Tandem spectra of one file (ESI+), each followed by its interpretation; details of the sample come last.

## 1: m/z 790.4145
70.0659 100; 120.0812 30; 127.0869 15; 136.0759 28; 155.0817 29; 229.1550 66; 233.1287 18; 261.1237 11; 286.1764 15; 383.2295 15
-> Tentatively CCC(C)C(NC(=O)C1CCCN1C(=O)CNC(=O)C1CCCN1C(=O)C(Cc1ccccc1)NC(=O)C1CCCN1C(=O)C(N)Cc1ccc(O)cc1)C(=O)O or a related isomer (C41H55N7O9, [M+H]+). (p = 0.70). RT 5.9 min.
Candidates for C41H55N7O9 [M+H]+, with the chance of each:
- CCC(C)C(NC(=O)C1CCCN1C(=O)CNC(=O)C1CCCN1C(=O)C(Cc1ccccc1)NC(=O)C1CCCN1C(=O)C(N)Cc1ccc(O)cc1)C(=O)O: 0.70
- CC(C)CC(NC(=O)C1CCCN1C(=O)CNC(=O)C1CCCN1C(=O)C(Cc1ccccc1)NC(=O)C1CCCN1C(=O)C(N)Cc1ccc(O)cc1)C(=O)O (in silico): 0.03
- other: 0.27
Assigned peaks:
- 70.0659 = C4H8N+
- 120.0812 = C8H10N+
- 127.0869 = C6H11N2O+
- 136.0759 = C8H10NO+
- 155.0817 = C7H11N2O2+
- 229.1550 = C11H21N2O3+
- 233.1287 = C13H17N2O2+
- 261.1237 = C14H17N2O3+
- 286.1764 = C13H24N3O4+

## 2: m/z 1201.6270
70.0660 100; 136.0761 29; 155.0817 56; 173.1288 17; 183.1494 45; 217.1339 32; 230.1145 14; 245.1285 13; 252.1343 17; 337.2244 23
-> Tentatively CCC(C)C(NC(=O)C1CCCN1C(=O)CNC(=O)C1CCCN1C(=O)C(Cc1ccccc1)NC(=O)C1CCCN1C(=O)C(N)Cc1ccc(O)cc1)C(=O)N1CCCC1C(=O)NC(CC(N)=O)C(=O)NC(CO)C(=O)NC(CC(C)C)C(=O)O or a related isomer (C59H84N12O15, [M+H]+). (p = 0.52). RT 6.0 min.
Assigned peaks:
- 70.0660 = C4H8N+
- 136.0761 = C8H10NO+
- 155.0817 = C7H11N2O2+
- 173.1288 = C8H17N2O2+
- 183.1494 = C10H19N2O+
- 217.1339 = C13H17N2O+
- 230.1145 = C9H16N3O4+
- 245.1285 = C14H17N2O2+
- 252.1343 = C12H18N3O3+

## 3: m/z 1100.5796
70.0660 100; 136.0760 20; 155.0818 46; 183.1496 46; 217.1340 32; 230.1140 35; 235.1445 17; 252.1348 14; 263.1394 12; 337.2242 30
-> Tentatively CCC(C)C(NC(=O)C1CCCN1C(=O)CNC(=O)C1CCCN1C(=O)C(Cc1ccccc1)NC(=O)C1CCCN1C(=O)C(Cc1ccc(O)cc1)NC(=O)C(N)C(C)C)C(=O)N1CCCC1C(=O)NC(CC(N)=O)C(=O)O or a related isomer (C55H77N11O13, [M+H]+). Likely class: Carboxylic acids and derivatives. (p = 0.56). RT 6.0 min.
Candidates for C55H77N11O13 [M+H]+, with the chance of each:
- CCC(C)C(NC(=O)C1CCCN1C(=O)CNC(=O)C1CCCN1C(=O)C(Cc1ccccc1)NC(=O)C1CCCN1C(=O)C(Cc1ccc(O)cc1)NC(=O)C(N)C(C)C)C(=O)N1CCCC1C(=O)NC(CC(N)=O)C(=O)O: 0.56
- other: 0.44
Assigned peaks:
- 70.0660 = C4H8N+
- 136.0760 = C8H10NO+
- 155.0818 = C7H11N2O2+
- 183.1496 = C10H19N2O+
- 217.1340 = C13H17N2O+
- 230.1140 = C9H16N3O4+
- 235.1445 = C13H19N2O2+
- 252.1348 = C12H18N3O3+
- 263.1394 = C14H19N2O3+

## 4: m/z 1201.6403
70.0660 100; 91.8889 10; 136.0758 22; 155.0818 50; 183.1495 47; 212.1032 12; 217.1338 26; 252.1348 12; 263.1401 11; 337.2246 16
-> Fragments with one fitting formula: 155.0818 C7H11N2O2+, 70.0660 C4H8N+. Commonly read as 70.0660 (proline immonium), though other structures fit. RT 6.0 min.

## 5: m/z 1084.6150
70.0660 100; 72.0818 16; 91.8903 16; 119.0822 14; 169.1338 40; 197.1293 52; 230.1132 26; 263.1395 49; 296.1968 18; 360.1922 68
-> Fragments with one fitting formula: 119.0822 C4H11N2O2+, 70.0660 C4H8N+. Commonly read as 70.0660 (proline immonium), though other structures fit. RT 6.0 min.

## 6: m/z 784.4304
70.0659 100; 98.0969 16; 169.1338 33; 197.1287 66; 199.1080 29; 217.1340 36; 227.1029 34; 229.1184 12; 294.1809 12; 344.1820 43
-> Tentative composition C39H58N7O10+. (p = 0.81). RT 6.0 min.
Assigned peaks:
- 70.0659 = C4H8N+
- 98.0969 = C6H12N+
- 169.1338 = C9H17N2O+
- 197.1287 = C10H17N2O2+
- 199.1080 = C9H15N2O3+
- 217.1340 = C13H17N2O+
- 227.1029 = C10H15N2O4+
- 229.1184 = C10H17N2O4+
- 344.1820 = C15H26N3O6+

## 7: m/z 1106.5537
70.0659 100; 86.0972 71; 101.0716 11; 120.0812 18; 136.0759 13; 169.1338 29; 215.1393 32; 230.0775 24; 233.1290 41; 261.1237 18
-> Tentative composition C53H76N11O15+. A better scan would help confirm this. (p = 0.70). RT 6.0 min.
Assigned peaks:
- 70.0659 = C4H8N+
- 86.0972 = C5H12N+
- 101.0716 = C4H9N2O+
- 120.0812 = C8H10N+
- 136.0759 = C8H10NO+
- 169.1338 = C9H17N2O+
- 215.1393 = C10H19N2O3+
- 230.0775 = C8H12N3O5+
- 233.1290 = C13H17N2O2+
- 261.1237 = C14H17N2O3+

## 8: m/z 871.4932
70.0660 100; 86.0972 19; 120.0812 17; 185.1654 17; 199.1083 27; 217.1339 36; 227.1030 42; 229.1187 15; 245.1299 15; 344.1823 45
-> Tentative composition C43H67N8O11+. (p = 0.89). RT 6.0 min.
Assigned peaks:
- 70.0660 = C4H8N+
- 86.0972 = C5H12N+
- 120.0812 = C8H10N+
- 185.1654 = C10H21N2O+
- 199.1083 = C9H15N2O3+
- 217.1339 = C13H17N2O+
- 227.1030 = C10H15N2O4+
- 229.1187 = C10H17N2O4+
- 245.1299 = C14H17N2O2+
- 344.1823 = C15H26N3O6+

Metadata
MS platform: Q Exactive
Method: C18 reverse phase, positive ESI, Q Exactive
Extract: methanol-water 1:1
Run type: medium control
Time: 18 h
Treatment: chemical mixture added
Project: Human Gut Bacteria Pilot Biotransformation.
Tags: biotransformation, hamburger
